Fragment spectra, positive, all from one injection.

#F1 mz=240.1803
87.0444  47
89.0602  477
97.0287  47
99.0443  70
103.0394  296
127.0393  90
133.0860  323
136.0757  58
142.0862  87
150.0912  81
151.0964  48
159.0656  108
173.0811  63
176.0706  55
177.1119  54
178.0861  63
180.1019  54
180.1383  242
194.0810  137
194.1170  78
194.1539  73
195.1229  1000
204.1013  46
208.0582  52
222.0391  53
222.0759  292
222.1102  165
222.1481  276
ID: C10H26NO5+; most likely C10H22O5 as [M+NH4]+. No structure assigned. This scan alone may not settle the call. Elutes at 105 s.
Annotated peaks: 195.1229 C8H19O5+ (C2H7N lost) | 177.1119 C8H17O4+ (C2H9NO lost) | 151.0964 C6H15O4+ (C4H11NO lost) | 103.0394 C4H7O3+ | 99.0443 C5H7O2+ | 97.0287 C5H5O2+ | 89.0602 C4H9O2+ | 87.0444 C4H7O2+

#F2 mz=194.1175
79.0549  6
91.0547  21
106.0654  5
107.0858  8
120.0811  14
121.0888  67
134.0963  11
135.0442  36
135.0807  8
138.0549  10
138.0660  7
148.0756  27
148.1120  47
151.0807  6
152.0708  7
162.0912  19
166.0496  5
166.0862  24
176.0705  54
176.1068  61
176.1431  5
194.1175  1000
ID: C11H16NO2+; most likely C11H15NO2 as [M+H]+. No structure assigned. Elutes at 106 s.
Annotated peaks: 194.1175 C11H16NO2+ (precursor) | 176.1068 C11H14NO+ (H2O lost) | 166.0862 C9H12NO2+ (C2H4 lost) | 162.0912 C10H12NO+ (CH4O lost) | 152.0708 C8H10NO2+ (C3H6 lost) | 148.1120 C10H14N+ (CH2O2 lost) | 148.0756 C9H10NO+ (C2H6O lost) | 138.0549 C7H8NO2+ (C4H8 lost) | 135.0807 C9H11O+ (C2H5NO lost) | 135.0442 C8H7O2+ (C3H9N lost) | 134.0963 C9H12N+ (C2H4O2 lost) | 120.0811 C8H10N+ (C3H6O2 lost) | 107.0858 C8H11+ (C3H5NO2 lost) | 106.0654 C7H8N+ (C4H8O2 lost) | 91.0547 C7H7+ | 79.0549 C6H7+

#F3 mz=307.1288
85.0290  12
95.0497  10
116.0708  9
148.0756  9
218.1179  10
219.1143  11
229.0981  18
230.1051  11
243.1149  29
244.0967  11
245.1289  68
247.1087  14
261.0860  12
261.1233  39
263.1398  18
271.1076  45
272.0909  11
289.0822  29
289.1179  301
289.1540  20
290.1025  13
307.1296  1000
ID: Composition C15H19N2O5+; not identified further. Elutes at 107 s.

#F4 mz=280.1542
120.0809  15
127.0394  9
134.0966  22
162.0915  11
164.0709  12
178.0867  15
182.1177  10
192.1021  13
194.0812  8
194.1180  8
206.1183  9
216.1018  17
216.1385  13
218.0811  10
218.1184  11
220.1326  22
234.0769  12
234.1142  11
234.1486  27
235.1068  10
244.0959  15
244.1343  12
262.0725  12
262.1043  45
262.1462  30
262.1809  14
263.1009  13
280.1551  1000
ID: Ion formula probably C15H22NO4+. Elutes at 107 s.
Annotated peaks: 280.1551 C15H22NO4+ (precursor) | 244.1343 C15H18NO2+ (2 H2O lost) | 234.1486 C14H20NO2+ (CH2O2 lost) | 218.1184 C13H16NO2+ (C2H6O2 lost) | 218.0811 C12H12NO3+ (C3H10O lost) | 216.1385 C14H18NO+ (CH2O2 + H2O lost) | 216.1018 C13H14NO2+ (C2H8O2 lost) | 206.1183 C12H16NO2+ (C3H6O2 lost) | 194.1180 C11H16NO2+ (C4H6O2 lost) | 194.0812 C10H12NO3+ (C5H10O lost) | 192.1021 C11H14NO2+ (C4H8O2 lost) | 182.1177 C10H16NO2+ (C5H6O2 lost) | 178.0867 C10H12NO2+ | 164.0709 C9H10NO2+ | 162.0915 C10H12NO+ | 134.0966 C9H12N+ | 127.0394 C6H7O3+ | 120.0809 C8H10N+

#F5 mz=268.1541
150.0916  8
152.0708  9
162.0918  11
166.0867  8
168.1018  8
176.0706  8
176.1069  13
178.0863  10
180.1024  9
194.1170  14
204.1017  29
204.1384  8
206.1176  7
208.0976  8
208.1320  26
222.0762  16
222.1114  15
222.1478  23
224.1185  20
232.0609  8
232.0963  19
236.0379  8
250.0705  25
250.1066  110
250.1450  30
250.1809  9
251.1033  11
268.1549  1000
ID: Composition C14H22NO4+; not identified further. Another ion of the same compound would help confirm this. Elutes at 108 s.

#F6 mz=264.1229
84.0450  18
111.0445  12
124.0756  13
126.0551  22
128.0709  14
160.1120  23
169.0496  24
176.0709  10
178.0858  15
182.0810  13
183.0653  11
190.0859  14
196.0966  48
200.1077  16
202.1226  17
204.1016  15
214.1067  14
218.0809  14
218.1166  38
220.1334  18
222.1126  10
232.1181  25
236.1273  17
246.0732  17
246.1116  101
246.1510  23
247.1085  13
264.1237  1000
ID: Composition C14H18NO4+; not identified further. Elutes at 108 s.
Annotated peaks: 264.1237 C14H18NO4+ (precursor) | 222.1126 C12H16NO3+ (C2H2O lost) | 220.1334 C13H18NO2+ (CO2 lost) | 218.0809 C12H12NO3+ (C2H6O lost) | 204.1016 C12H14NO2+ (C2H4O2 lost) | 202.1226 C13H16NO+ (CH2O3 lost) | 200.1077 C13H14NO+ (CH2O2 + H2O lost) | 196.0966 C10H14NO3+ (C4H4O lost) | 190.0859 C11H12NO2+ (C3H6O2 lost) | 183.0653 C9H11O4+ (C5H7N lost) | 182.0810 C9H12NO3+ (C5H6O lost) | 178.0858 C10H12NO2+ (C4H6O2 lost) | 176.0709 C10H10NO2+ (C4H8O2 lost) | 169.0496 C8H9O4+ (C6H9N lost) | 160.1120 C11H14N+ | 128.0709 C6H10NO2+ | 126.0551 C6H8NO2+ | 124.0756 C7H10NO+ | 111.0445 C6H7O2+ | 84.0450 C4H6NO+

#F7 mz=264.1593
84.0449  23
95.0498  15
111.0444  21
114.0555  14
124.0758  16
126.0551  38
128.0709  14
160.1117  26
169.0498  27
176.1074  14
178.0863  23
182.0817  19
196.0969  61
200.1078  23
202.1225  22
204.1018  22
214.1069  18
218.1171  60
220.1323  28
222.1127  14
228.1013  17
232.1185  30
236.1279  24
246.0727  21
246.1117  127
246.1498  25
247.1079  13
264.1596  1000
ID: Ion formula probably C15H22NO3+. Elutes at 108 s.
Annotated peaks: 264.1596 C15H22NO3+ (precursor) | 246.1498 C15H20NO2+ (H2O lost) | 236.1279 C13H18NO3+ (C2H4 lost) | 222.1127 C12H16NO3+ (C3H6 lost) | 218.1171 C13H16NO2+ (C2H6O lost) | 204.1018 C12H14NO2+ (C3H8O lost) | 202.1225 C13H16NO+ (C2H6O2 lost) | 200.1078 C13H14NO+ (C2H8O2 lost) | 196.0969 C10H14NO3+ (C5H8 lost) | 182.0817 C9H12NO3+ (C6H10 lost) | 178.0863 C10H12NO2+ (C5H10O lost) | 176.1074 C11H14NO+ (C4H8O2 lost) | 160.1117 C11H14N+ | 128.0709 C6H10NO2+ | 126.0551 C6H8NO2+ | 124.0758 C7H10NO+ | 114.0555 C5H8NO2+ | 111.0444 C6H7O2+ | 95.0498 C6H7O+ | 84.0449 C4H6NO+

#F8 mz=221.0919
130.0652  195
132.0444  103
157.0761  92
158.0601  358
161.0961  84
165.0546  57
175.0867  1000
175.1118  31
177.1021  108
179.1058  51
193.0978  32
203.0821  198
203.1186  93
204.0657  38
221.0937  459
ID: [M+H]+ of C11H12N2O3; best candidate, uncertain: Oxindolylalanine, NC(CC1C(=O)Nc2ccccc21)C(=O)O. Elutes at 109 s.
Annotated peaks: 221.0937 C11H13N2O3+ (precursor) | 203.0821 C11H11N2O2+ (H2O lost) | 177.1021 C10H13N2O+ (CO2 lost) | 175.0867 C10H11N2O+ (CH2O2 lost) | 165.0546 C9H9O3+ (C2H4N2 lost) | 158.0601 C10H8NO+ (CH5NO2 lost) | 157.0761 C10H9N2+ (CH2O2 + H2O lost) | 132.0444 C8H6NO+ (C3H7NO2 lost) | 130.0652 C9H8N+ (C2H5NO3 lost)
Structure candidates for C11H12N2O3 [M+H]+, most likely first: Oxindolylalanine, NC(CC1C(=O)Nc2ccccc21)C(=O)O (0.62) | O=C(O)C1CC2c3ccccc3NOC2N1 (0.04) | 2-(3-amino-2-oxo-3,4-dihydro-1H-quinolin-4-yl)acetic acid, NC1C(=O)Nc2ccccc2C1CC(=O)O (0.04) | O=C(O)C1CC2(O)c3ccccc3NC2N1 (0.03) | not listed (0.27)

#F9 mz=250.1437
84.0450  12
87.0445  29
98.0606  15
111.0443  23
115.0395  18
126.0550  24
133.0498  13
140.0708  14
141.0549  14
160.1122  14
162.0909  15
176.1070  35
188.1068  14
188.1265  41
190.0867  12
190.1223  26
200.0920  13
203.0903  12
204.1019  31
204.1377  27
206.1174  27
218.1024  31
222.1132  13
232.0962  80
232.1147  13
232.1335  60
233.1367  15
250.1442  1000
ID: Composition C14H20NO3+; not identified further. Elutes at 110 s.
Annotated peaks: 250.1442 C14H20NO3+ (precursor) | 232.1335 C14H18NO2+ (H2O lost) | 222.1132 C12H16NO3+ (C2H4 lost) | 206.1174 C12H16NO2+ (C2H4O lost) | 204.1019 C12H14NO2+ (C2H6O lost) | 190.1223 C12H16NO+ (C2H4O2 lost) | 190.0867 C11H12NO2+ (C3H8O lost) | 188.1068 C12H14NO+ (C2H6O2 lost) | 176.1070 C11H14NO+ (C3H6O2 lost) | 162.0909 C10H12NO+ (C4H8O2 lost) | 160.1122 C11H14N+ (C3H6O3 lost) | 141.0549 C7H9O3+ | 140.0708 C7H10NO2+ | 126.0550 C6H8NO2+ | 115.0395 C5H7O3+ | 111.0443 C6H7O2+ | 98.0606 C5H8NO+ | 87.0445 C4H7O2+ | 84.0450 C4H6NO+

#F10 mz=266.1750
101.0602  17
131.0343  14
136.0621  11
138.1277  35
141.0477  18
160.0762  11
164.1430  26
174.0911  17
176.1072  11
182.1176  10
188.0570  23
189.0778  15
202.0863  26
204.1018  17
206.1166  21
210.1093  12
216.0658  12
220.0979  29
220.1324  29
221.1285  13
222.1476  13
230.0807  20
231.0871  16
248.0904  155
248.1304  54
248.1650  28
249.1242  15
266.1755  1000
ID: Ion formula probably C15H24NO3+. This scan alone may not settle the call. Elutes at 110 s.

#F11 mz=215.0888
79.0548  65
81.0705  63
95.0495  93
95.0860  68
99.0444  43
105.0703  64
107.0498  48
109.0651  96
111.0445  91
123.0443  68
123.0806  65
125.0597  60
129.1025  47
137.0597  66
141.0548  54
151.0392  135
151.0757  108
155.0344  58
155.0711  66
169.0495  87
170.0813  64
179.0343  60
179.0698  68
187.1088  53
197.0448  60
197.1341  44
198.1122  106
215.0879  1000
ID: Fragments with one fitting formula: 170.0813 C8H12NO3+, 155.0344 C7H7O4+, 141.0548 C7H9O3+, 105.0703 C8H9+, 79.0548 C6H7+. Formula: undetermined. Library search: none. Elutes at 112 s.

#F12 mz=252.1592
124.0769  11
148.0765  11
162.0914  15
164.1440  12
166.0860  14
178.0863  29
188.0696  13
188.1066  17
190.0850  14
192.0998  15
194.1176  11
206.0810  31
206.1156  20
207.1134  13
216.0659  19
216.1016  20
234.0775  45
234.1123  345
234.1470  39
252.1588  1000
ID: Ion formula probably C14H22NO3+. Elutes at 113 s.

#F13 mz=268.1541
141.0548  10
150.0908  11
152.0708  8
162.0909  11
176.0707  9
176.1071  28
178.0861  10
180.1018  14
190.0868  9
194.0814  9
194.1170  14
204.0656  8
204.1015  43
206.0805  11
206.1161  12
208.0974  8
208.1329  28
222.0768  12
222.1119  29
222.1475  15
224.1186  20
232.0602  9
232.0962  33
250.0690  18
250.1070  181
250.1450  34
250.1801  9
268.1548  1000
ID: Composition C14H22NO4+; not identified further. Elutes at 114 s.

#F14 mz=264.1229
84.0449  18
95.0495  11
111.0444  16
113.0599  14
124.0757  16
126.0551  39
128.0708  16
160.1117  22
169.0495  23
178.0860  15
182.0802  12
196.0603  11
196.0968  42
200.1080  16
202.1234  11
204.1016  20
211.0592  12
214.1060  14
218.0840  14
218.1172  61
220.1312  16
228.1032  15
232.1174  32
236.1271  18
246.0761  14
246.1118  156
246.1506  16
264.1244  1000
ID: Composition C14H18NO4+; not identified further. Elutes at 114 s.
Annotated peaks: 264.1244 C14H18NO4+ (precursor) | 228.1032 C14H14NO2+ (2 H2O lost) | 218.1172 C13H16NO2+ (CH2O2 lost) | 204.1016 C12H14NO2+ (C2H4O2 lost) | 202.1234 C13H16NO+ (CH2O3 lost) | 200.1080 C13H14NO+ (CH2O2 + H2O lost) | 196.0968 C10H14NO3+ (C4H4O lost) | 196.0603 C9H10NO4+ (C5H8 lost) | 178.0860 C10H12NO2+ (C4H6O2 lost) | 169.0495 C8H9O4+ (C6H9N lost) | 160.1117 C11H14N+ | 128.0708 C6H10NO2+ | 126.0551 C6H8NO2+ | 124.0757 C7H10NO+ | 113.0599 C6H9O2+ | 111.0444 C6H7O2+ | 95.0495 C6H7O+ | 84.0449 C4H6NO+

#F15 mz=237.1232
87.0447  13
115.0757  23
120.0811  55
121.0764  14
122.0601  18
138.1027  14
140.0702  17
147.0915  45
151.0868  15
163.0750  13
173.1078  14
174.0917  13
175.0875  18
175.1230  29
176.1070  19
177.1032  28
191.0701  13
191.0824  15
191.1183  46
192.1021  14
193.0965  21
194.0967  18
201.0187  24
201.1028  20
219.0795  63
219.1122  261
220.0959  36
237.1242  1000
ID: Ion formula probably C12H17N2O3+. Elutes at 114 s.

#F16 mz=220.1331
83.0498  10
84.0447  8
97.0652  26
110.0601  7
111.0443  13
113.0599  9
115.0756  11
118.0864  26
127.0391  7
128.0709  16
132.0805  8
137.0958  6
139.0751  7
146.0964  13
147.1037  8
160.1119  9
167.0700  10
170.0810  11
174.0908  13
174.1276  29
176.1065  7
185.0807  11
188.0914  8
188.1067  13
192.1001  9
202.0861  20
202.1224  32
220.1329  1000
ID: C13H18NO2+; most likely C13H17NO2 as [M+H]+. No structure assigned. Elutes at 115 s.
Annotated peaks: 220.1329 C13H18NO2+ (precursor) | 202.1224 C13H16NO+ (H2O lost) | 188.1067 C12H14NO+ (CH4O lost) | 176.1065 C11H14NO+ (C2H4O lost) | 174.1276 C12H16N+ (CH2O2 lost) | 174.0908 C11H12NO+ (C2H6O lost) | 160.1119 C11H14N+ (C2H4O2 lost) | 147.1037 C10H13N+• | 146.0964 C10H12N+ (C3H6O2 lost) | 139.0751 C8H11O2+ (C5H7N lost) | 137.0958 C9H13O+ (C4H5NO lost) | 132.0805 C9H10N+ (C4H8O2 lost) | 128.0709 C6H10NO2+ (C7H8 lost) | 118.0864 C5H12NO2+ | 115.0756 C6H11O2+ | 113.0599 C6H9O2+ | 111.0443 C6H7O2+ | 110.0601 C6H8NO+ | 97.0652 C6H9O+ | 84.0447 C4H6NO+ | 83.0498 C5H7O+

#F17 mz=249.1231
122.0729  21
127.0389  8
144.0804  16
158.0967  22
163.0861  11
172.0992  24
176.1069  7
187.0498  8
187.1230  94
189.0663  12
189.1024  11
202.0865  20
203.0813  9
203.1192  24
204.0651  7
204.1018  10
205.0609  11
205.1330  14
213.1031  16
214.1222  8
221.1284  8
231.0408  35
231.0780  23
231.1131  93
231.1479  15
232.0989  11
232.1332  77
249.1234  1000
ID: C13H17N2O3+; most likely C13H16N2O3 as [M+H]+. No structure assigned. Elutes at 116 s.
Annotated peaks: 249.1234 C13H17N2O3+ (precursor) | 231.1131 C13H15N2O2+ (H2O lost) | 221.1284 C12H17N2O2+ (CO lost) | 213.1031 C13H13N2O+ (2 H2O lost) | 205.1330 C12H17N2O+ (CO2 lost) | 205.0609 C10H9N2O3+ (C3H8 lost) | 204.1018 C12H14NO2+ (CH3NO lost) | 204.0651 C11H10NO3+ (C2H7N lost) | 203.1192 C12H15N2O+ (CH2O2 lost) | 203.0813 C11H11N2O2+ (C2H6O lost) | 202.0865 C12H12NO2+ (CH5NO lost) | 189.1024 C11H13N2O+ (C2H4O2 lost) | 189.0663 C10H9N2O2+ (C3H8O lost) | 187.1230 C12H15N2+ (CH2O3 lost) | 187.0498 C10H7N2O2+ (C3H10O lost) | 176.1069 C11H14NO+ (C2H3NO2 lost) | 172.0992 C11H12N2+• | 163.0861 C9H11N2O+ (C4H6O2 lost) | 158.0967 C11H12N+ (C2H5NO3 lost) | 144.0804 C10H10N+ | 127.0389 C6H7O3+ | 122.0729 C8H10O+•

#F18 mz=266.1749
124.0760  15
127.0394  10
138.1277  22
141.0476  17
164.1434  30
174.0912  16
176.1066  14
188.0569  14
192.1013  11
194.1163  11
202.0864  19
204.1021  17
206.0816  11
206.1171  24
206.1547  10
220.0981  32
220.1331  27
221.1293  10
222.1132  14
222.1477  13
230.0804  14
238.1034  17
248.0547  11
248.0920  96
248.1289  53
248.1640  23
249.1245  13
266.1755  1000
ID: Ion formula probably C15H24NO3+. Elutes at 117 s.

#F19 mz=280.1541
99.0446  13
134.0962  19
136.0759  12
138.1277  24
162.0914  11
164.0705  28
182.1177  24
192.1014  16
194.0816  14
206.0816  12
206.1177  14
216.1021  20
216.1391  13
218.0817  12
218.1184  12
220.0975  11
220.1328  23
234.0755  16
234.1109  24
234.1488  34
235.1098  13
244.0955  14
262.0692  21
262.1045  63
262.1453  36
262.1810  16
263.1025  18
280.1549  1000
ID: Composition C15H22NO4+; not identified further. Elutes at 117 s.
Annotated peaks: 280.1549 C15H22NO4+ (precursor) | 262.1453 C15H20NO3+ (H2O lost) | 234.1488 C14H20NO2+ (CH2O2 lost) | 220.1328 C13H18NO2+ (C2H4O2 lost) | 220.0975 C12H14NO3+ (C3H8O lost) | 218.1184 C13H16NO2+ (C2H6O2 lost) | 218.0817 C12H12NO3+ (C3H10O lost) | 216.1391 C14H18NO+ (CH2O2 + H2O lost) | 216.1021 C13H14NO2+ (C2H8O2 lost) | 206.1177 C12H16NO2+ (C3H6O2 lost) | 206.0816 C11H12NO3+ (C4H10O lost) | 194.0816 C10H12NO3+ (C5H10O lost) | 192.1014 C11H14NO2+ (C4H8O2 lost) | 182.1177 C10H16NO2+ (C5H6O2 lost) | 164.0705 C9H10NO2+ | 162.0914 C10H12NO+ | 138.1277 C9H16N+ | 136.0759 C8H10NO+ | 134.0962 C9H12N+ | 99.0446 C5H7O2+

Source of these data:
Source given for the study: environmental samples
Mass spectrometer: Q Exactive
Sample: dose: 10 ng; setting: coastal seawater pier; storage ph: 2; treatment: xenobiotic mix spike; time: 20 h; material: seawater extracted on PPL resin
Data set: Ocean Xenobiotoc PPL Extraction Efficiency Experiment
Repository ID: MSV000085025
